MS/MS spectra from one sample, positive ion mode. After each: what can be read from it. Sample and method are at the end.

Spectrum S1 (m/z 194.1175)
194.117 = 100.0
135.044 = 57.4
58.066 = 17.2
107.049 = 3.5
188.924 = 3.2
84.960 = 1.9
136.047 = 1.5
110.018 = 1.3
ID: Tentatively (4-carboxyphenyl)methyl-trimethylazanium, C[N+](C)(C)Cc1ccc(C(=O)O)cc1 or a related isomer (C11H16NO2, [M]+). (p = 0.52). Eluted at 0.1 min.
Peaks:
- 58.066 C3H8N+ (C8H8O2 lost)
- 107.049 C7H7O+ (C4H9NO lost)
- 135.044 C8H7O2+ (C3H9N lost)
- 194.117 precursor
Structure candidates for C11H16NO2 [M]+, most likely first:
- 0.35 (4-carboxyphenyl)methyl-trimethylazanium, C[N+](C)(C)Cc1ccc(C(=O)O)cc1
- 0.06 (3-carboxyphenyl)methyl-trimethylazanium, C[N+](C)(C)Cc1cccc(C(=O)O)c1
- 0.59 other

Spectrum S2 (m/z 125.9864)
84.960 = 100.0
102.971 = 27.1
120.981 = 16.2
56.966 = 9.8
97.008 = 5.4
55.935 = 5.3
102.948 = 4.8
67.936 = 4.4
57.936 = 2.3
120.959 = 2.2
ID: Likely inorganic or metal-containing ion. (p = 0.80). Eluted at 0.1 min.

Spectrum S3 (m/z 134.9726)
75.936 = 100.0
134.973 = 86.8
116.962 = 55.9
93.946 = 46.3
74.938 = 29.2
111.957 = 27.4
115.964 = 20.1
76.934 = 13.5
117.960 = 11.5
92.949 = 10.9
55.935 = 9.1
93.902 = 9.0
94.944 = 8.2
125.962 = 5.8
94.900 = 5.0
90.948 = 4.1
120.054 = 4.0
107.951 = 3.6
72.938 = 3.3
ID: Likely inorganic or metal-containing ion. (p = 0.80). Eluted at 0.2 min.

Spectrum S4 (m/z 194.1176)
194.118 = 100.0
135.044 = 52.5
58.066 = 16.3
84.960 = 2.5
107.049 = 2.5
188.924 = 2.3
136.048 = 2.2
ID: Tentatively (4-carboxyphenyl)methyl-trimethylazanium, C[N+](C)(C)Cc1ccc(C(=O)O)cc1 or a related isomer (C11H16NO2, [M]+). (p = 0.52). Eluted at 0.6 min.
Peaks:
- 58.066 C3H8N+ (C8H8O2 lost)
- 107.049 C7H7O+ (C4H9NO lost)
- 135.044 C8H7O2+ (C3H9N lost)
- 194.118 precursor
Structure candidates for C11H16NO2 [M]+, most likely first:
- 0.35 (4-carboxyphenyl)methyl-trimethylazanium, C[N+](C)(C)Cc1ccc(C(=O)O)cc1
- 0.06 (3-carboxyphenyl)methyl-trimethylazanium, C[N+](C)(C)Cc1cccc(C(=O)O)c1
- 0.59 other

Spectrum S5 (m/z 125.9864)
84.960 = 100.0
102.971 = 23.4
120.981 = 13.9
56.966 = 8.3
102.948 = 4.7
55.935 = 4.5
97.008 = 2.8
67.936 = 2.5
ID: Likely calcium adduct ion: CaC3H4NO2+. (p = 0.65). Eluted at 0.6 min.

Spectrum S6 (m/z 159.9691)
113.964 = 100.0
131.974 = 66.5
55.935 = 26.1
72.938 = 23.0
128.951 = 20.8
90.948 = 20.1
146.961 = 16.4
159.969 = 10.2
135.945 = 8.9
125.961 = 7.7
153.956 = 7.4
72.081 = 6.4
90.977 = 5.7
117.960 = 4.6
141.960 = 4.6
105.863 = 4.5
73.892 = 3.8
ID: Likely inorganic or metal-containing ion. (p = 0.80). Eluted at 0.8 min.

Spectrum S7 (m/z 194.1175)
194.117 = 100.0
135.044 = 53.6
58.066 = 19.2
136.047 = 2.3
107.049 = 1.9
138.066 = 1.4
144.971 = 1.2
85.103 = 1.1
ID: Tentatively (4-carboxyphenyl)methyl-trimethylazanium, C[N+](C)(C)Cc1ccc(C(=O)O)cc1 or a related isomer (C11H16NO2, [M]+). (p = 0.52). Eluted at 1.1 min.
Peaks:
- 58.066 C3H8N+ (C8H8O2 lost)
- 135.044 C8H7O2+ (C3H9N lost)
- 194.117 precursor
Structure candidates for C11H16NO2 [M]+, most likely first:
- 0.35 (4-carboxyphenyl)methyl-trimethylazanium, C[N+](C)(C)Cc1ccc(C(=O)O)cc1
- 0.06 (3-carboxyphenyl)methyl-trimethylazanium, C[N+](C)(C)Cc1cccc(C(=O)O)c1
- 0.59 other

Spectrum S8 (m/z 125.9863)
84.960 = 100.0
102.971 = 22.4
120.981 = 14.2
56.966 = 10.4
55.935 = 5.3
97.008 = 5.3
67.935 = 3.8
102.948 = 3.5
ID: Likely calcium adduct ion: CaC3H4NO2+. (p = 0.65). Eluted at 1.1 min.

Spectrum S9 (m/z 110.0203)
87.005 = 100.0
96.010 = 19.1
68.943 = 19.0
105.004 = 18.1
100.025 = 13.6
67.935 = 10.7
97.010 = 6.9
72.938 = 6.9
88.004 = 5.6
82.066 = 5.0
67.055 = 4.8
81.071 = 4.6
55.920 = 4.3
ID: Likely magnesium adduct ion: MgC2H4N3O+. This scan alone may not settle the call. (p = 0.90). Eluted at 1.4 min.

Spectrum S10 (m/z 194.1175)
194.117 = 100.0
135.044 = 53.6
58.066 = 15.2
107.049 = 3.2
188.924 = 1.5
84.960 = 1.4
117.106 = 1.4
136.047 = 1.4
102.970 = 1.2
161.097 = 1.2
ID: Tentatively (4-carboxyphenyl)methyl-trimethylazanium, C[N+](C)(C)Cc1ccc(C(=O)O)cc1 or a related isomer (C11H16NO2, [M]+). (p = 0.52). Eluted at 1.6 min.
Peaks:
- 58.066 C3H8N+ (C8H8O2 lost)
- 107.049 C7H7O+ (C4H9NO lost)
- 135.044 C8H7O2+ (C3H9N lost)
- 194.117 precursor
Structure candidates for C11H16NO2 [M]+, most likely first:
- 0.35 (4-carboxyphenyl)methyl-trimethylazanium, C[N+](C)(C)Cc1ccc(C(=O)O)cc1
- 0.06 (3-carboxyphenyl)methyl-trimethylazanium, C[N+](C)(C)Cc1cccc(C(=O)O)c1
- 0.59 other

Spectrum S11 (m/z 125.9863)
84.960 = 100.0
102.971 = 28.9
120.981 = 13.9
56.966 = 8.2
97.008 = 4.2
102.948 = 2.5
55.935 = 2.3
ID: Likely calcium adduct ion: CaC3H4NO2+. (p = 0.65). Eluted at 1.6 min.

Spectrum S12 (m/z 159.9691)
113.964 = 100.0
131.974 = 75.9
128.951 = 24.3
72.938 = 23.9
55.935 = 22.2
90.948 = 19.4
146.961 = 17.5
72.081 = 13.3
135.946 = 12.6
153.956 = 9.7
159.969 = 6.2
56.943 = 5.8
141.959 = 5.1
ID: Likely inorganic or metal-containing ion. (p = 0.80). Eluted at 1.6 min.

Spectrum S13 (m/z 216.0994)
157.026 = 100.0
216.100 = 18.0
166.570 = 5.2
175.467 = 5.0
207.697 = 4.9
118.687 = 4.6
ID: Likely formula C11H15NO2 ([M+Na]+, ion C11H15NNaO2+). This scan alone may not settle the call. (p = 0.73). Eluted at 1.8 min.
Peaks:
- 157.026 C8H6NaO2+ (C3H9N lost)
- 216.100 precursor

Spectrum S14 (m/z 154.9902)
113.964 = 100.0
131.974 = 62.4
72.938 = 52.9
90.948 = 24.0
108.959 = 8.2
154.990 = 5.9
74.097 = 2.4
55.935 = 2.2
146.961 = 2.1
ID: Likely inorganic or metal-containing ion. (p = 0.80). Eluted at 1.9 min.

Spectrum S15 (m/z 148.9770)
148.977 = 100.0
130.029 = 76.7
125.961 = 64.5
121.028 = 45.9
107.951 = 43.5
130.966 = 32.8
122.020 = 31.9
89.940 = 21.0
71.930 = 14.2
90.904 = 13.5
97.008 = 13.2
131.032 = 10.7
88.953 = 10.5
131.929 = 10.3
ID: Likely inorganic or metal-containing ion. (p = 0.80). Eluted at 1.9 min.

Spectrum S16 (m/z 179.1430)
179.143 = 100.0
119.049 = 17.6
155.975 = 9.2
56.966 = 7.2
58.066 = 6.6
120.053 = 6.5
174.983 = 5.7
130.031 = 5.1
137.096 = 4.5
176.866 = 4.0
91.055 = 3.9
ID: Tentative composition C12H19O+. This scan alone may not settle the call. Eluted at 2.0 min.

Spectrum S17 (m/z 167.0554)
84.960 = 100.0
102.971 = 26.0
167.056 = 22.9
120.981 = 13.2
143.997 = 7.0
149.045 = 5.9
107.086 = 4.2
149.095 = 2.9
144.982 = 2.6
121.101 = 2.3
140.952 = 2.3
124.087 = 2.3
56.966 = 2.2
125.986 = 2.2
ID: Tentative composition C6H7N4O2+. This scan alone may not settle the call. Some main peaks are unassigned, so the spectrum may be mixed. Eluted at 2.0 min.

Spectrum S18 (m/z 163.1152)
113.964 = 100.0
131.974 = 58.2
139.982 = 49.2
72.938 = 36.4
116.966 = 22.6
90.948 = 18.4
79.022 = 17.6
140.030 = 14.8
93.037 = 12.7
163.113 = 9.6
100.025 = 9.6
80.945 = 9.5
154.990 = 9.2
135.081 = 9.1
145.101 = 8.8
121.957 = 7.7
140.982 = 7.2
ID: Tentative composition C8H19OS+. The call may need more than this one scan. Some main peaks are unassigned, so the spectrum may be mixed. Eluted at 2.1 min.

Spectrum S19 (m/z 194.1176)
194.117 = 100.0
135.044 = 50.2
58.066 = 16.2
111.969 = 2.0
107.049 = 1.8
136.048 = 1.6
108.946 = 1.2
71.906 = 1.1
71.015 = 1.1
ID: Tentatively (4-carboxyphenyl)methyl-trimethylazanium, C[N+](C)(C)Cc1ccc(C(=O)O)cc1 or a related isomer (C11H16NO2, [M]+). (p = 0.52). Eluted at 2.1 min.
Peaks:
- 58.066 C3H8N+ (C8H8O2 lost)
- 135.044 C8H7O2+ (C3H9N lost)
- 194.117 precursor
Structure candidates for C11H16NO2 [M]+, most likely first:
- 0.35 (4-carboxyphenyl)methyl-trimethylazanium, C[N+](C)(C)Cc1ccc(C(=O)O)cc1
- 0.06 (3-carboxyphenyl)methyl-trimethylazanium, C[N+](C)(C)Cc1cccc(C(=O)O)c1
- 0.59 other

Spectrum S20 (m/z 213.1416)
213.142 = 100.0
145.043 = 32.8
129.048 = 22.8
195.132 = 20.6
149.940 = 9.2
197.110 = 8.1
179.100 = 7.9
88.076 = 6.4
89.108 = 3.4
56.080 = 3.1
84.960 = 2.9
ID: Mass differences fit H2O to 195.132. Eluted at 2.1 min.

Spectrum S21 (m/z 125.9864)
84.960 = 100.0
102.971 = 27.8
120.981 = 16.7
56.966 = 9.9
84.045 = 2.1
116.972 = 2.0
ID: Likely calcium adduct ion: CaC3H4NO2+. (p = 0.65). Eluted at 2.1 min.

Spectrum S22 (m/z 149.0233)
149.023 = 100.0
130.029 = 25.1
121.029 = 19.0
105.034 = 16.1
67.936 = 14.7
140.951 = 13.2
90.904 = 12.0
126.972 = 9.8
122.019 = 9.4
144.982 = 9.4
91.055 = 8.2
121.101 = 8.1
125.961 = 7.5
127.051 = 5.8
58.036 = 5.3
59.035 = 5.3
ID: The ion is C8H5O3+. This scan alone may not settle the call. Eluted at 2.1 min.

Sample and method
Species named by the depositors: Rattus norvegicus
Instrument: Q Exactive
Method: wash method
Dataset: ONR Primary - Stool and Plasma
MassIVE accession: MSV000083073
